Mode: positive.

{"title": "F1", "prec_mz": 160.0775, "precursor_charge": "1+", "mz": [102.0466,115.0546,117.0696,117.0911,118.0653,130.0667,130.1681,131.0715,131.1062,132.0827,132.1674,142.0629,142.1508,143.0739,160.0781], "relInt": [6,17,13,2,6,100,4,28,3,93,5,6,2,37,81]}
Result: Precursor loses CO to 132.0827, CH2O to 130.0667, CH3NO to 115.0546. By mass alone: 118.0653 C8H8N+, 115.0546 C9H7+. Retention time: 0.4 min.

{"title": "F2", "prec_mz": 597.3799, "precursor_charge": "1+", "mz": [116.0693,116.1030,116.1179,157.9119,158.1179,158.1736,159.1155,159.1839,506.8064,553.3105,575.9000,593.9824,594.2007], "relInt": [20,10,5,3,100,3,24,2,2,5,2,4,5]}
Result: By mass alone: 158.1179 C8H16NO2+, 116.1179 C5H14N3+, 116.0693 C5H10NO2+. Retention time: 2.7 min.

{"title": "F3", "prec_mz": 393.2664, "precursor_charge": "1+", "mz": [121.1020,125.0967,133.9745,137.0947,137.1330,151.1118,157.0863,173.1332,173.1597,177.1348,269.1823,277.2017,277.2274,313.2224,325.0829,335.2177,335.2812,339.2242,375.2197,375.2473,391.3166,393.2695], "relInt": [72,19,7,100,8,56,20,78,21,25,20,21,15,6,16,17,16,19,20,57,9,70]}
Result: By mass alone: 173.1332 C13H17+, 157.0863 C8H13O3+, 121.1020 C9H13+. Retention time: 3.7 min.

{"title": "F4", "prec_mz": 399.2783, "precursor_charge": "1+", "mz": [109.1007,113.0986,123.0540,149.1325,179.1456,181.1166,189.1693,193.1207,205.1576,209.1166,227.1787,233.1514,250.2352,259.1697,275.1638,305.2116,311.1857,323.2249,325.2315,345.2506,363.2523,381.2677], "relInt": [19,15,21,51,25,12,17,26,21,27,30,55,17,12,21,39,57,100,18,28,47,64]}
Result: Formula candidates: C21H40N2O3P+ 0.15. Precursor loses H2O to 381.2677. By mass alone: 149.1325 C11H17+, 109.1007 C8H13+. Retention time: 3.8 min.

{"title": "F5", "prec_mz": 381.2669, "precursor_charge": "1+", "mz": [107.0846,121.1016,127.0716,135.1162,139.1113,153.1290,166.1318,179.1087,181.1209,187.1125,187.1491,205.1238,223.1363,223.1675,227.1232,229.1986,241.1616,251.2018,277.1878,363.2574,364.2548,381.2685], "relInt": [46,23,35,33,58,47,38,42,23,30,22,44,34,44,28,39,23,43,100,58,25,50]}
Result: By mass alone: 135.1162 C10H15+, 121.1016 C9H13+. Retention time: 3.9 min.

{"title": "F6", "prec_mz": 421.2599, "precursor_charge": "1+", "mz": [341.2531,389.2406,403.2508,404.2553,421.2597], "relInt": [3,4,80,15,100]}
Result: Formula candidates: C25H33N4O2+ 0.26. Retention time: 3.9 min.

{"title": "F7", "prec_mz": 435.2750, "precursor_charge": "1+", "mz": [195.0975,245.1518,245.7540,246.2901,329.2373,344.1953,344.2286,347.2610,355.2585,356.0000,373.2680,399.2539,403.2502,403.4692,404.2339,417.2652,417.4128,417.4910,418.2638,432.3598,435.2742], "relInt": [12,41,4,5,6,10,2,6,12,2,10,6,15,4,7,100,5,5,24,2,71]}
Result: Tentative composition C25H39O6+. (p = 0.66). Retention time: 4.2 min.

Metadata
Species: Salinispora mooreana
Acquired on: 6520 Quadrupole Time-of-Flight LC/MS
Strain: CNS_237
Medium: A1 medium
Time: day 12
Setting: isolation site: Palau
Extract: ethyl acetate
Dataset: Salinispora chemotyping project
Keywords: salinispora
